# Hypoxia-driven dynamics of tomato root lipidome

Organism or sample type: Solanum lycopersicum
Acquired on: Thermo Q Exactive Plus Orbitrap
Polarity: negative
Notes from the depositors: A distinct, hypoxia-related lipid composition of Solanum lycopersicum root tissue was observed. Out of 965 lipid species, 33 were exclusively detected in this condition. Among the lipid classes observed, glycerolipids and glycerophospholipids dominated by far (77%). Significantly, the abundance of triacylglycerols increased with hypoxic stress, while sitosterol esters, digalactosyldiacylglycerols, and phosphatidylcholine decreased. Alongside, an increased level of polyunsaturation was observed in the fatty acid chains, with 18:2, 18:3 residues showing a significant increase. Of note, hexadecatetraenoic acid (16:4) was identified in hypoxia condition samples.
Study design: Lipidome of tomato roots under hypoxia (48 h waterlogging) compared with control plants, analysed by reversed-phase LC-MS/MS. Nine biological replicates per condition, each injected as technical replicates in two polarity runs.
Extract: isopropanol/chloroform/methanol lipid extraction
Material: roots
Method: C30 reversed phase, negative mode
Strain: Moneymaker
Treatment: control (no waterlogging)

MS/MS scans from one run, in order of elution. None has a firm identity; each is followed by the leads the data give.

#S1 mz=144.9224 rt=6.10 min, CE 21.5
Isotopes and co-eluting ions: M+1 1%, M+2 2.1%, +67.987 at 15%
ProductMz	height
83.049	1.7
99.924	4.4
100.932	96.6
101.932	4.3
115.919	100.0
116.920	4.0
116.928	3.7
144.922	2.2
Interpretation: Likely inorganic or metal-containing ion. Estimated probability 0.80.

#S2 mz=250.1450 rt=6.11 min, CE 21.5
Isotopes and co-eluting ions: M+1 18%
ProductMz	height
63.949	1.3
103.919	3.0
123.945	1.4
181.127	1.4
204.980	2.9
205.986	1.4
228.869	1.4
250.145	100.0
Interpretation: Likely inorganic or metal-containing ion. Estimated probability 0.80.

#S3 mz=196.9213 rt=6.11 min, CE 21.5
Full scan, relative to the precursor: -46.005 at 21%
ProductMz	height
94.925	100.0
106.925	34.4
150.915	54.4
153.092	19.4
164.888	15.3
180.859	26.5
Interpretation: Likely inorganic or metal-containing ion. Estimated probability 0.80.

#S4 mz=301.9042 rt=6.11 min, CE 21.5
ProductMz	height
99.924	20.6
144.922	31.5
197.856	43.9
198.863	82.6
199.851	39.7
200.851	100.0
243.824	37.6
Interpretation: Likely inorganic or metal-containing ion. Estimated probability 0.80.

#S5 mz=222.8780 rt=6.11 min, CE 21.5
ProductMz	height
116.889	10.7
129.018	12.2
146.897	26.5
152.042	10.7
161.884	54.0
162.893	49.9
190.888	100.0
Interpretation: Likely inorganic or metal-containing ion. Estimated probability 0.80.

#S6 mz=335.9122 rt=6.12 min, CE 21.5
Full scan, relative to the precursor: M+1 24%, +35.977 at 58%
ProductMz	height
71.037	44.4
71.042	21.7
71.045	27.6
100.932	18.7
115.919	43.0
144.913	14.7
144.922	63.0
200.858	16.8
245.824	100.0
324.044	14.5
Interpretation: Likely inorganic or metal-containing ion. Estimated probability 0.80.

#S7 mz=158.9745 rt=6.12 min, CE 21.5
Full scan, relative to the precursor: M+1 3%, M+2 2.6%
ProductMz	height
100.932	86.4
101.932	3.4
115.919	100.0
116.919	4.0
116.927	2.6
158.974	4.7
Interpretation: Likely inorganic or metal-containing ion. Estimated probability 0.80.

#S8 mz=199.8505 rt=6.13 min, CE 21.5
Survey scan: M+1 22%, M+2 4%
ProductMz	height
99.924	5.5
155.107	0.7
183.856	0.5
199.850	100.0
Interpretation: Likely inorganic or metal-containing ion. This scan alone may not settle the call. Estimated probability 0.78.

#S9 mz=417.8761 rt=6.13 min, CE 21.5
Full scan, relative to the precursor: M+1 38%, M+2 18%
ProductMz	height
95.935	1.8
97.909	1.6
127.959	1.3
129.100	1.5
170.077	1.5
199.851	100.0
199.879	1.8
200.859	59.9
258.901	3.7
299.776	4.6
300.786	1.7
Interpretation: Likely inorganic or metal-containing ion. Estimated probability 0.80.

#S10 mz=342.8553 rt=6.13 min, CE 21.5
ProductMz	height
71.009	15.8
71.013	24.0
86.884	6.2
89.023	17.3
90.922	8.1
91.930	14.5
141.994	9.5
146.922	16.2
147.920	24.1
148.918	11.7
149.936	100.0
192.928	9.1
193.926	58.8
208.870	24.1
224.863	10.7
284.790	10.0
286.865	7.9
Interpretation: Likely inorganic or metal-containing ion. Estimated probability 0.80.

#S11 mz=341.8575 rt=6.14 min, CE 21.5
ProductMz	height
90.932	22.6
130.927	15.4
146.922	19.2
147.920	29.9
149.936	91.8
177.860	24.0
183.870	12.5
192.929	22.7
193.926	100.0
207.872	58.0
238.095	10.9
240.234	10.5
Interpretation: Likely inorganic or metal-containing ion. Estimated probability 0.80.

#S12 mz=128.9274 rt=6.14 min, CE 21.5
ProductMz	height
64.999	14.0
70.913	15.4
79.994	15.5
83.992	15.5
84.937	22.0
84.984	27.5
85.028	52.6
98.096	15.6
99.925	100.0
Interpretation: Likely inorganic or metal-containing ion. Estimated probability 0.80. The spectrum may be mixed.

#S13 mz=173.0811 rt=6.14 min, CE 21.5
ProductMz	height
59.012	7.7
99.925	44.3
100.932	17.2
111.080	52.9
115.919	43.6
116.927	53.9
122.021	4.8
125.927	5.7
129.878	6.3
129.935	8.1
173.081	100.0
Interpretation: Likely inorganic or metal-containing ion. Estimated probability 0.80.

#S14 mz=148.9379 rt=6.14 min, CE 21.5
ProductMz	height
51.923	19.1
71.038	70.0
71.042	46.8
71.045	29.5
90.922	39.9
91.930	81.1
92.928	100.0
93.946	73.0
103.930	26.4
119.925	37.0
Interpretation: Likely inorganic or metal-containing ion. Estimated probability 0.80. The spectrum may be mixed.

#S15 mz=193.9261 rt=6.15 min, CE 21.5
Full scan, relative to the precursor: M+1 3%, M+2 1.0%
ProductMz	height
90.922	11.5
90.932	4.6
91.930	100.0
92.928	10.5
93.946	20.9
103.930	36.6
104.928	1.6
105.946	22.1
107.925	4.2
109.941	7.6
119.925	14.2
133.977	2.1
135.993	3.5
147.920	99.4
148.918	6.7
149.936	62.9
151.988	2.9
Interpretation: Likely inorganic or metal-containing ion. Estimated probability 0.80.

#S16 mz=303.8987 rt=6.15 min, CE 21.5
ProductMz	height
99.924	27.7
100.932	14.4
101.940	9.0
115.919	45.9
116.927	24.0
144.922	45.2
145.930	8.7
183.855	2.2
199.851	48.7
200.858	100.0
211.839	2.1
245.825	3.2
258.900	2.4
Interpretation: Likely inorganic or metal-containing ion. Estimated probability 0.80.

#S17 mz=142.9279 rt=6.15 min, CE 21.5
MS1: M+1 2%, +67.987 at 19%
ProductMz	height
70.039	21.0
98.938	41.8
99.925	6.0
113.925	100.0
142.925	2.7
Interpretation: Likely inorganic or metal-containing ion. Estimated probability 0.80.

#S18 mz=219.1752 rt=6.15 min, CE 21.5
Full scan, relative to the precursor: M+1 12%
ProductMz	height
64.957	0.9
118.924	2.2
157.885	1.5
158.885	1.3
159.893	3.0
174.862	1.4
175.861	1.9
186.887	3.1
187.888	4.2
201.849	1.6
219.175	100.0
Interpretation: Likely inorganic or metal-containing ion. Estimated probability 0.80.

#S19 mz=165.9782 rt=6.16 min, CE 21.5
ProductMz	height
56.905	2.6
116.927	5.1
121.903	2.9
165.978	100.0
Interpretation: Likely inorganic or metal-containing ion. This scan alone may not settle the call. Estimated probability 0.78.

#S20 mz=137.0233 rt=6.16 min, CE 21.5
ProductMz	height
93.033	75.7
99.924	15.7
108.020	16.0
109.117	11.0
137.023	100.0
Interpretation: Likely inorganic or metal-containing ion. This scan alone may not settle the call. Estimated probability 0.78. The spectrum may be mixed.

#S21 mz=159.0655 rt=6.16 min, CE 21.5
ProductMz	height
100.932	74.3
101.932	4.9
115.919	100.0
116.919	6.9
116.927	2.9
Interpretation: Likely inorganic or metal-containing ion. Estimated probability 0.80. The spectrum may be mixed.

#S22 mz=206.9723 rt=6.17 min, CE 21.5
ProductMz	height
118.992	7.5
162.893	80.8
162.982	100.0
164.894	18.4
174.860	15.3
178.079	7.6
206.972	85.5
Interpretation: Likely inorganic or metal-containing ion. Estimated probability 0.80. The spectrum may be mixed.
